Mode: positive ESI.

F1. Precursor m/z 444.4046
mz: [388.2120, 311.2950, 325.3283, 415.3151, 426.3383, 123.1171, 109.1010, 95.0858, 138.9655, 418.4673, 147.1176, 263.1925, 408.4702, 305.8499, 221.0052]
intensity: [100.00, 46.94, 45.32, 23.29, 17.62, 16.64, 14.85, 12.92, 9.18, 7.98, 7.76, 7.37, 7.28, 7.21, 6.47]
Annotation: Ion formula probably C26H54NO4+. This scan alone may not settle the call. It comes off at 25.0 min.

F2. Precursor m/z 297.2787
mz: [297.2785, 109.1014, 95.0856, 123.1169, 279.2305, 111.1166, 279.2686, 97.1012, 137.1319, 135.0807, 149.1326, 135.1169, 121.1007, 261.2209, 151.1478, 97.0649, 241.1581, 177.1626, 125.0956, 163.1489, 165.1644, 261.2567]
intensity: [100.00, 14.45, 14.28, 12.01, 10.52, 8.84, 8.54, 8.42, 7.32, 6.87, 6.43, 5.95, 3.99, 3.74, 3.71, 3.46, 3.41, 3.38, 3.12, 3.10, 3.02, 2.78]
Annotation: Likely formula C19H36O2 ([M+H]+, ion C19H37O2+). It comes off at 25.0 min.
Fragment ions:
95.0856 C7H11+
97.0649 C6H9O+
97.1012 C7H13+
109.1014 C8H13+ loss of C11H24O2
111.1166 C8H15+ loss of C11H22O2
121.1007 C9H13+ loss of C10H24O2
123.1169 C9H15+ loss of C10H22O2
125.0956 C8H13O+ loss of C11H24O
135.1169 C10H15+ loss of C9H22O2
137.1319 C10H17+ loss of C9H20O2
149.1326 C11H17+ loss of C8H20O2
151.1478 C11H19+ loss of C8H18O2
163.1489 C12H19+ loss of C7H18O2
165.1644 C12H21+ loss of C7H16O2
261.2567 C19H33+ loss of 2 H2O
279.2686 C19H35O+ loss of H2O
297.2785 C19H37O2+ precursor

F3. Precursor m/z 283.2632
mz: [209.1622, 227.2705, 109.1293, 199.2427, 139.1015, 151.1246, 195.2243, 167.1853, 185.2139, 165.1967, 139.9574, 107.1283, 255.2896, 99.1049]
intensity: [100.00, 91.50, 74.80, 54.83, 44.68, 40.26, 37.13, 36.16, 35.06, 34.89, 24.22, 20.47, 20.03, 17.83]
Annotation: Ion formula probably C18H35O2+. Some main peaks are unassigned, so the spectrum may be mixed. It comes off at 25.1 min.

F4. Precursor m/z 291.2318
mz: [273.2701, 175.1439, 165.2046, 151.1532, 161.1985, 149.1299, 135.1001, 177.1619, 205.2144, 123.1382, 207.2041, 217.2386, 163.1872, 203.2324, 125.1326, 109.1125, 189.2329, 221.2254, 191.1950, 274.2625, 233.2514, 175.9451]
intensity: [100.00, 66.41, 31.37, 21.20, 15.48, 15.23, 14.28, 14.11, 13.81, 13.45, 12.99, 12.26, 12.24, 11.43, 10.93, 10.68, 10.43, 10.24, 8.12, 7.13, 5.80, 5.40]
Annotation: Composition C19H31O2+; not identified further. This scan alone may not settle the call. Some main peaks are unassigned, so the spectrum may be mixed. It comes off at 25.2 min.

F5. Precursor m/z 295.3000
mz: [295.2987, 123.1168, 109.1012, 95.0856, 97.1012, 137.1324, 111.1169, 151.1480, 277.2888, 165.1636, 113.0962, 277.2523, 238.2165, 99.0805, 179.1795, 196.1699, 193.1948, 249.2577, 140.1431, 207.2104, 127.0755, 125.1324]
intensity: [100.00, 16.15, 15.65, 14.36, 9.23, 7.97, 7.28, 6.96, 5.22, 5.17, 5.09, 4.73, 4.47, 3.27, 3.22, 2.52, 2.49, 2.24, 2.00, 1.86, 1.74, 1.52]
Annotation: Ion formula probably C20H39O+. It comes off at 25.2 min.
Fragment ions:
95.0856 C7H11+
97.1012 C7H13+ loss of C13H26O
99.0805 C6H11O+ loss of C14H28
109.1012 C8H13+ loss of C12H26O
111.1169 C8H15+ loss of C12H24O
113.0962 C7H13O+ loss of C13H26
123.1168 C9H15+ loss of C11H24O
125.1324 C9H17+ loss of C11H22O
137.1324 C10H17+ loss of C10H22O
151.1480 C11H19+ loss of C9H20O
165.1636 C12H21+ loss of C8H18O
179.1795 C13H23+ loss of C7H16O
193.1948 C14H25+ loss of C6H14O
207.2104 C15H27+ loss of C5H12O
249.2577 C18H33+ loss of C2H6O
277.2888 C20H37+ loss of H2O
295.2987 C20H39O+ precursor

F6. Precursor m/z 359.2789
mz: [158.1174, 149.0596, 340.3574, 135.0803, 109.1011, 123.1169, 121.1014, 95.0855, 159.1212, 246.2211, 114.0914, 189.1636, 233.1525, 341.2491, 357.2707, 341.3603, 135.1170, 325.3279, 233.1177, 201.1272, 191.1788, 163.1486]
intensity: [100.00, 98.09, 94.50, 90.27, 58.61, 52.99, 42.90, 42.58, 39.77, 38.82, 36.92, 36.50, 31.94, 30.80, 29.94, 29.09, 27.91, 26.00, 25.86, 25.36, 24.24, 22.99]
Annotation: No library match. No formula scored well. By mass alone: 163.1486 C12H19+, 135.1170 C10H15+, 123.1169 C9H15+, 121.1014 C9H13+, 109.1011 C8H13+, 95.0855 C7H11+. It comes off at 25.2 min.

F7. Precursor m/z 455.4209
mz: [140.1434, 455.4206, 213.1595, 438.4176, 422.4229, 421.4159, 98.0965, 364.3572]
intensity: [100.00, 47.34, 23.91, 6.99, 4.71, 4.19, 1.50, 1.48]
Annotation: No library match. Tentative formulas, best first: C27H55N2O3+ (100% of fragment height). By mass alone: 140.1434 C9H18N+. It comes off at 25.2 min.

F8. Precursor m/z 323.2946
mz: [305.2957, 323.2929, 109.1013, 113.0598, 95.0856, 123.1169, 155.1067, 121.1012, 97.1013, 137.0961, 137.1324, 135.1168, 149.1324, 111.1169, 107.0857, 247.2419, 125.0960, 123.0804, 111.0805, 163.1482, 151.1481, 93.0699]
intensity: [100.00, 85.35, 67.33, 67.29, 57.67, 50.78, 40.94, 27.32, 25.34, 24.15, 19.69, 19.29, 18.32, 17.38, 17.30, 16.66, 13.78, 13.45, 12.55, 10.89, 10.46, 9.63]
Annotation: Ion formula probably C21H39O2+. This spectrum alone may not be enough to confirm it. It comes off at 25.3 min.
Fragment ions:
93.0699 C7H9+
95.0856 C7H11+
97.1013 C7H13+
107.0857 C8H11+
109.1013 C8H13+
111.0805 C7H11O+
111.1169 C8H15+
113.0598 C6H9O2+
121.1012 C9H13+
123.0804 C8H11O+
123.1169 C9H15+
125.0960 C8H13O+ loss of C13H26O
135.1168 C10H15+ loss of C11H24O2
137.0961 C9H13O+ loss of C12H26O
137.1324 C10H17+ loss of C11H22O2
149.1324 C11H17+ loss of C10H22O2
151.1481 C11H19+ loss of C10H20O2
155.1067 C9H15O2+ loss of C12H24
163.1482 C12H19+ loss of C9H20O2
247.2419 C18H31+ loss of C3H8O2
323.2929 C21H39O2+ precursor

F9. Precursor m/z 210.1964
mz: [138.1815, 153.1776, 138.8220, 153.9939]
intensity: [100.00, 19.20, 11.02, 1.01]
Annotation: Composition C12H24N3+; not identified further. This scan alone may not settle the call. Some main peaks are unassigned, so the spectrum may be mixed. It comes off at 25.4 min.

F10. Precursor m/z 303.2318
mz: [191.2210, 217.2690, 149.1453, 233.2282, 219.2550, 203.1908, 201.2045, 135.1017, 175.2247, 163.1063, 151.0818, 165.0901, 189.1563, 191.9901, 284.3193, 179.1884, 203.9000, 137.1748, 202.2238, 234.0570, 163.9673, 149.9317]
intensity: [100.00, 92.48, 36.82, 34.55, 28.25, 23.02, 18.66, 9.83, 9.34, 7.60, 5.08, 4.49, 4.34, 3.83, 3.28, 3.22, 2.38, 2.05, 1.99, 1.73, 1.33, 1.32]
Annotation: Composition C20H31O2+; not identified further. This scan alone may not settle the call. Some main peaks are unassigned, so the spectrum may be mixed. It comes off at 25.4 min.

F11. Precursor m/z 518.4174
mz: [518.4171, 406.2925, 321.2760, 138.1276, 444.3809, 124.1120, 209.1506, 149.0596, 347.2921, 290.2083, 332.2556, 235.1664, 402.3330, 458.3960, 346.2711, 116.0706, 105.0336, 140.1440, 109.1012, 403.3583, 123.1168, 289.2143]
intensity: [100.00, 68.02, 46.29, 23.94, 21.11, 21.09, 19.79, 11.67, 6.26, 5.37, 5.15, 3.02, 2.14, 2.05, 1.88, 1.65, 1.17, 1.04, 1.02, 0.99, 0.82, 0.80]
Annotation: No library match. No formula scored well. By mass alone: 138.1276 C9H16N+, 124.1120 C8H14N+. It comes off at 25.5 min.

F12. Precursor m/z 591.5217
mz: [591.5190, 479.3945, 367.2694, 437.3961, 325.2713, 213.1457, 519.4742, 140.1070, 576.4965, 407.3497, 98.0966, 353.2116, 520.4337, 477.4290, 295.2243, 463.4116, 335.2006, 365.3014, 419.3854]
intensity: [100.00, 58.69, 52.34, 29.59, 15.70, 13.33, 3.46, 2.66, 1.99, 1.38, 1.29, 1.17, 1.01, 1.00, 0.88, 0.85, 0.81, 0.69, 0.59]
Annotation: Reads as inorganic or metal-containing ion. This scan alone may not settle the call. It comes off at 25.7 min.

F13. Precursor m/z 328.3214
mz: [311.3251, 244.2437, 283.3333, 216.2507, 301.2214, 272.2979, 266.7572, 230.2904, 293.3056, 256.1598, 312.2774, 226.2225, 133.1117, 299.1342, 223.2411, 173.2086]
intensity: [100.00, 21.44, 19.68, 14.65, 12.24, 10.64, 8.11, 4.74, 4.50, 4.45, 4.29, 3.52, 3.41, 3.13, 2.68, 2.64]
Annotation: Ion formula probably C20H42NO2+. Some main peaks are unassigned, so the spectrum may be mixed. It comes off at 25.8 min.

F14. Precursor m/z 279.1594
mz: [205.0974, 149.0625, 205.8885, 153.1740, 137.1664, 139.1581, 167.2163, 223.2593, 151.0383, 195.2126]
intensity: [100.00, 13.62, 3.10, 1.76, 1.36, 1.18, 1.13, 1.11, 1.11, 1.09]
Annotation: Composition C16H23O4+; not identified further. This scan alone may not settle the call. Some main peaks are unassigned, so the spectrum may be mixed. It comes off at 25.8 min.

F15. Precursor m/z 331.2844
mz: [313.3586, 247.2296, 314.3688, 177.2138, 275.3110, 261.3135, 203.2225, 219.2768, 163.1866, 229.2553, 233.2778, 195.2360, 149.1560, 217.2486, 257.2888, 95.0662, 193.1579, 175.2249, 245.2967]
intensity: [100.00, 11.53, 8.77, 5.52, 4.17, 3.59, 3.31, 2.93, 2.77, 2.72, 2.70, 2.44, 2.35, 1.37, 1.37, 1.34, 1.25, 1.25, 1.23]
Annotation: Ion formula probably C19H39O4+. This scan alone may not settle the call. Some main peaks are unassigned, so the spectrum may be mixed. It comes off at 25.9 min.

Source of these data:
Source: Homo sapiens
Acquired on: LTQ Orbitrap Velos
Preparation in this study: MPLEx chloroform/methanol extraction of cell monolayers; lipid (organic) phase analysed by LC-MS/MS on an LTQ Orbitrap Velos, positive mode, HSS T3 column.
Treatment: mock infection
Time: 12 h
Material: primary human airway epithelial cells
Method: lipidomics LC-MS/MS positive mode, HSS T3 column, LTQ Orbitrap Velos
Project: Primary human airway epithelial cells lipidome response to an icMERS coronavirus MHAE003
